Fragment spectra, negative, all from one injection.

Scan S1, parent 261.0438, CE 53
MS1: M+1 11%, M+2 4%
strong (>30%): 69.035 [C4H5O-] 183.103
medium (5-30%): 91.976 111.047 137.098 [C9H13O-]
weak (<5%): 73.064 78.055 99.892 136.041
Interpretation: Tentative composition C10H13O6S-. This scan alone may not settle the call. Confidence 0.69. Observed at 45 s.

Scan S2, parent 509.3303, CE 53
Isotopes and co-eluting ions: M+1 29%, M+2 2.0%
strong (>30%): 79.958
medium (5-30%): 163.078 [C10H11O2-]
weak (<5%): 80.966 [HO3S-] 91.973 158.142 164.081 263.291
Interpretation: Ion C29H49O5S-, likely [M-H]- of C29H50O5S; structure open. Likely class: Prenol lipids. Confidence 0.86. Observed at 45 s.
Structure candidates for C29H50O5S [M-H]-, most likely first: Cc1c(C)c2c(c(C)c1OS(=O)(=O)O)CCC(C)(CCCC(C)CCCC(C)CCCC(C)C)O2 (in silico) 0.21 | other 0.79

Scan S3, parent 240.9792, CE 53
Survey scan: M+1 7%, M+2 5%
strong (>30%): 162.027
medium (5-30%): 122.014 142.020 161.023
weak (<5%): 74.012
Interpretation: Tentative composition C7H4F3O4S-. This scan alone may not settle the call. Some main peaks are unassigned, so the spectrum may be mixed. Observed at 48 s.

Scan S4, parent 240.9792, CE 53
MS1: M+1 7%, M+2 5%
strong (>30%): 161.023 [C7H4F3O-]
medium (5-30%): 73.008 121.011 [C4H3F2O2-] 163.029
weak (<5%): 91.975 141.017
Interpretation: Ion C7H4F3O4S-, likely [M-H]- of C7H5F3O4S; structure open. Likely class: Organic sulfuric acids and derivatives. Confidence 0.72. Observed at 48 s.

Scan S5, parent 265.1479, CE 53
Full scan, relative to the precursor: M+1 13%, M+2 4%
strong (>30%): 96.961 [HO4S-]
medium (5-30%): 79.958 95.953 97.960
Interpretation: [M-H]- of C12H26O4S; a weak lead is Dodecyl sulfate, CCCCCCCCCCCCOS(=O)(=O)O or something close to it. Likely class: Organic sulfuric acids and derivatives. Confidence 0.61. Observed at 52 s.
Structure candidates for C12H26O4S [M-H]-, most likely first: Dodecyl sulfate, CCCCCCCCCCCCOS(=O)(=O)O 0.61 | other 0.39

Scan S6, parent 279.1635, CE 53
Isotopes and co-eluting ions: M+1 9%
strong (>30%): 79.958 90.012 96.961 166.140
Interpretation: Likely inorganic or metal-containing ion. This scan alone may not settle the call. Confidence 0.78. Observed at 55 s.

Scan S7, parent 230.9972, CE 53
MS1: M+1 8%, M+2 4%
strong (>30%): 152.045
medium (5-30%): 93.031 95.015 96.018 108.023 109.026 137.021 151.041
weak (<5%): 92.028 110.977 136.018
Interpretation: Tentative composition C8H7O6S-. Some main peaks are unassigned, so the spectrum may be mixed. Observed at 55 s.

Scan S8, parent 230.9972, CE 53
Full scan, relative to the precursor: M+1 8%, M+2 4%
strong (>30%): 151.041 [C8H7O3-]
medium (5-30%): 92.027 [C6H4O-•] 95.015 [C5H3O2-] 108.023 [C6H4O2-•] 136.018 [C7H4O3-•] 153.046
weak (<5%): 82.006 91.019 123.010 138.022
Interpretation: Tentative composition C8H7O6S-. Confidence 0.89. Observed at 55 s.
Structure candidates for C8H8O6S [M-H]-, most likely first: methyl-4-hydroxybenzoate O-sulfate, COC(=O)c1ccc(OS(=O)(=O)O)cc1 0.19 | Vanillin-4-sulfate, COc1cc(C=O)ccc1OS(=O)(=O)O 0.04 | other 0.77

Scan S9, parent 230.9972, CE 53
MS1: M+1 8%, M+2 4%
strong (>30%): 151.041 [C8H7O3-]
medium (5-30%): 92.027 [C6H4O-•] 95.015 [C5H3O2-] 108.023 [C6H4O2-•] 136.018 [C7H4O3-•] 153.046
weak (<5%): 82.006 91.020 112.973 123.010 138.022
Interpretation: Tentative composition C8H7O6S-. Confidence 0.89. Observed at 56 s.
Structure candidates for C8H8O6S [M-H]-, most likely first: methyl-4-hydroxybenzoate O-sulfate, COC(=O)c1ccc(OS(=O)(=O)O)cc1 0.19 | Vanillin-4-sulfate, COc1cc(C=O)ccc1OS(=O)(=O)O 0.04 | other 0.77

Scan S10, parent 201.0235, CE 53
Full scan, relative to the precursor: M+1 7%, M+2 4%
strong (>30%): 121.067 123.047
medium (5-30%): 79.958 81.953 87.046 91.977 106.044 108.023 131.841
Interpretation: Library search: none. No confident formula. Precursor loses SO3 to 121.067. Observed at 61 s.

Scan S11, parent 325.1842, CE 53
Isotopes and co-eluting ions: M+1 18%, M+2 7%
strong (>30%): 79.958 183.012 [C8H7O3S-] 184.016 197.028 [C9H9O3S-] 198.031
medium (5-30%): 91.977 134.071
Interpretation: Ion C18H29O3S-, likely [M-H]- of C18H30O3S; structure open. Likely class: Benzene and substituted derivatives. Confidence 0.80. Observed at 61 s.

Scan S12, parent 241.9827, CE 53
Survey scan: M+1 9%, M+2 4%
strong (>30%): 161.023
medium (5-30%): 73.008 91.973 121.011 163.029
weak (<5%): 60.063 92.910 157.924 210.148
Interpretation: Tentative composition C7H4F3O4S-. The selected precursor is its M+1 isotope peak. Confidence 0.55. Observed at 75 s.

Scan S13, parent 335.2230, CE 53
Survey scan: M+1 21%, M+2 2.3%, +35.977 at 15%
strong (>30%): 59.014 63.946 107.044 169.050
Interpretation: Tentative composition C20H31O4-. Observed at 76 s.

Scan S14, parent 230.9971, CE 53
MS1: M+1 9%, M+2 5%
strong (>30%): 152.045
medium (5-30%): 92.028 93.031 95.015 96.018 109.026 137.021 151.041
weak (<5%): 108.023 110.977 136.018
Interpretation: Tentative composition C8H7O6S-. Some main peaks are unassigned, so the spectrum may be mixed. Observed at 92 s.

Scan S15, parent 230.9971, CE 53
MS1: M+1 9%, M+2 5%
strong (>30%): 151.041 [C8H7O3-]
medium (5-30%): 92.028 [C6H4O-•] 95.015 [C5H3O2-] 108.023 [C6H4O2-•] 136.018 [C7H4O3-•] 153.046
weak (<5%): 82.006 91.020 112.973 138.022
Interpretation: [M-H]- of C8H8O6S; a weak lead is methyl-4-hydroxybenzoate O-sulfate, COC(=O)c1ccc(OS(=O)(=O)O)cc1 or something close to it. Confidence 0.50. Observed at 92 s.
Structure candidates for C8H8O6S [M-H]-, most likely first: methyl-4-hydroxybenzoate O-sulfate, COC(=O)c1ccc(OS(=O)(=O)O)cc1 0.42 | Vanillin-4-sulfate, COc1cc(C=O)ccc1OS(=O)(=O)O 0.04 | COC(=O)c1cccc(OS(=O)(=O)O)c1 (in silico) 0.03 | other 0.51

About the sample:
Sample origin: Rattus norvegicus
Instrument: Thermo Q Exactive Orbitrap
This injection: material: serum; time: 3 weeks treatment; dose: 15 mg/kg/day; treatment: fluoxetine; health: control (group housed); group: Control
Dataset: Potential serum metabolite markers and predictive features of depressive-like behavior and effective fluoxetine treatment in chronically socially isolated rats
